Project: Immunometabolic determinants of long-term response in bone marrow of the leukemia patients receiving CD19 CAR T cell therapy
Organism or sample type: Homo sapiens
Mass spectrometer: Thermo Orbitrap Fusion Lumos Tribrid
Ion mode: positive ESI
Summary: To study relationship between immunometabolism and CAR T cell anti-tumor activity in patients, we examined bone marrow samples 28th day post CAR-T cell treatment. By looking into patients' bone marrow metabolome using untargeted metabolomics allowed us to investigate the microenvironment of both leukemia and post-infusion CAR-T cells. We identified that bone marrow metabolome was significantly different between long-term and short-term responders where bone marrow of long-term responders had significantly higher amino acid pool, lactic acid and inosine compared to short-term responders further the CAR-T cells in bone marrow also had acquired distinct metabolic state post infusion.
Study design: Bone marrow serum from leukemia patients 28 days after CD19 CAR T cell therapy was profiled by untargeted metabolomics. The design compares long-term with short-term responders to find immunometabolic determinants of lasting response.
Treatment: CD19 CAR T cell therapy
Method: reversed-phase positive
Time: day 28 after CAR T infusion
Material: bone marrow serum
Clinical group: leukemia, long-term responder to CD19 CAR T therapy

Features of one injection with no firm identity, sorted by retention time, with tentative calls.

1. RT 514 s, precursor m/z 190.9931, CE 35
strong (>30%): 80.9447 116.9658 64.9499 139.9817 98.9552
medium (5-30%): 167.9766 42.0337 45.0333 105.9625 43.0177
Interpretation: Reads as inorganic or metal-containing ion.

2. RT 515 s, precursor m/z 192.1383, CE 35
strong (>30%): 119.0487 [C8H7O+ (*C(=O)c1cccc(C)c1)] 91.0539 [C7H7+ (*c1cccc(C)c1)] 128.0188
medium (5-30%): 100.0240 109.0645 [C7H9O+] 192.1378 [C12H18NO+ precursor] 86.9924 68.9818 80.9447 110.0082
Interpretation: [M+H]+ of C12H17NO, probably DEET, CCN(CC)C(=O)c1cccc(C)c1.
Candidates for C12H17NO [M+H]+, with the chance of each: DEET, CCN(CC)C(=O)c1cccc(C)c1 (89%) | N,N-diethyl-4-methylbenzamide, CCN(CC)C(=O)c1ccc(C)cc1 (3%) | none of these (8%)

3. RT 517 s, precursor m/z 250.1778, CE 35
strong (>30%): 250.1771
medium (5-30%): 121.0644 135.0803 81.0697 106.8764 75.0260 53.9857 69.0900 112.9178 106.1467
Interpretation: Ion formula C13H25NNaO2+; adduct and structure open. This ion alone may not settle the call.

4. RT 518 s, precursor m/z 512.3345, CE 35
strong (>30%): 184.0731 [C5H15NO4P+] 104.1068 [C5H14NO+]
medium (5-30%): 86.0963 [C5H12N+] 512.3333 [C24H51NO8P+ precursor] 124.9996 [C2H6O4P+]
weak (<5%): 60.0807 [C3H10N+]
Interpretation: Tentatively the lipid LPC 16:0;O (C24H50NO8P, [M+H]+).

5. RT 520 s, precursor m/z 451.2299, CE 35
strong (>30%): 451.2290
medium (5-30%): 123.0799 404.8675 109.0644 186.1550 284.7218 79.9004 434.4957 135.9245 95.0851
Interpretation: Ion formula C22H36NaO8+; adduct and structure open. This ion alone may not settle the call.

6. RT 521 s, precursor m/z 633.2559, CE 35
strong (>30%): 299.1386 [C17H19N2O3+]
medium (5-30%): 633.2532 [C33H37N4O9+ precursor] 255.1122 [C15H15N2O2+] 271.1435 [C16H19N2O2+] 271.1071 [C15H15N2O3+] 427.1490 [C22H23N2O7+] 326.1249 286.1310 429.1635 [C22H25N2O7+] 205.0969 [C11H13N2O2+]
Interpretation: Tentative composition C33H37N4O9+.

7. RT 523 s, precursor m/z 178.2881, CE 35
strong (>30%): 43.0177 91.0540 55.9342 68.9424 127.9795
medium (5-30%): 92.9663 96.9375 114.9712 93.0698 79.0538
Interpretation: Formula: undetermined. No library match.

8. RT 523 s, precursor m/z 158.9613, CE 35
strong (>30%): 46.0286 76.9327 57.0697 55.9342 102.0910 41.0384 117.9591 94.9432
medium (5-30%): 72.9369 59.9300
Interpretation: Reads as inorganic or metal-containing ion. This scan alone may not settle the call.
